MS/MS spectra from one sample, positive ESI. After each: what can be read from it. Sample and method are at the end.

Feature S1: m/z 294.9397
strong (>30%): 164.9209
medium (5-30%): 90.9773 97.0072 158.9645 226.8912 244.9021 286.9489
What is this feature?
Reads as inorganic or metal-containing ion. This scan alone may not settle the call. (p = 0.78) The spectrum may be mixed. RT = 33.6 min Collision energy 27.5.

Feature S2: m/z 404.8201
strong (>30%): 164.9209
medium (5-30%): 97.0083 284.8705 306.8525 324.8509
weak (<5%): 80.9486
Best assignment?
Reads as inorganic or metal-containing ion. (p = 0.80). RT = 33.6 min Collision energy 27.5.

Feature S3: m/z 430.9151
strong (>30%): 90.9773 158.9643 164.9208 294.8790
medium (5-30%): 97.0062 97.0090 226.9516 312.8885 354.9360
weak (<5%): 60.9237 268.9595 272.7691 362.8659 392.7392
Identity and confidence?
Reads as inorganic or metal-containing ion. (p = 0.80) The spectrum may be mixed. RT = 33.6 min Collision energy 27.5.

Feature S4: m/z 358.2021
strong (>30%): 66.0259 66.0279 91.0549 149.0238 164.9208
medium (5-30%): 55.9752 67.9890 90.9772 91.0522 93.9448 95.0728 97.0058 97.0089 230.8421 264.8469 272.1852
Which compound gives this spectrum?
Ion formula probably C21H28NO4+. This scan alone may not settle the call. Much of the strong signal is not assigned to this ion. RT = 33.6 min Collision energy 27.5.

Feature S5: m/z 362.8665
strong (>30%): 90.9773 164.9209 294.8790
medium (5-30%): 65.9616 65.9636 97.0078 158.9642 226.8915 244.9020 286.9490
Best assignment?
Reads as inorganic or metal-containing ion. (p = 0.80). RT = 33.6 min Collision energy 27.5.

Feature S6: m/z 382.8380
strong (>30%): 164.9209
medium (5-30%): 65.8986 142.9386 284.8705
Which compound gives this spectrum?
Reads as inorganic or metal-containing ion. (p = 0.80). RT = 33.6 min Collision energy 27.5.

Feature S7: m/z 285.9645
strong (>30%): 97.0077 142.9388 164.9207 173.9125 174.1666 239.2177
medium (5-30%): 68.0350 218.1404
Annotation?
Reads as inorganic or metal-containing ion. This scan alone may not settle the call. (p = 0.78) The spectrum may be mixed. RT = 33.6 min Collision energy 27.5.

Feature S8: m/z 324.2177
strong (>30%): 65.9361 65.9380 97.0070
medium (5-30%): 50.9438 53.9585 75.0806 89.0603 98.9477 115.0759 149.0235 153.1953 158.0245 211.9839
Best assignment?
The ion is C18H30NO4+. This scan alone may not settle the call. Much of the strong signal is not assigned to this ion. RT = 33.6 min Collision energy 27.5.

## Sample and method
Organism or sample type: Homo sapiens
Instrument: Thermo Q Exactive Orbitrap
Material: Adipocyte spheroids
Time: day 12
Treatment: adipogenic differentiation cocktail
Method: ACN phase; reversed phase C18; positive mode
Strain: TERT-hWA
Extract: ACN phase
Project: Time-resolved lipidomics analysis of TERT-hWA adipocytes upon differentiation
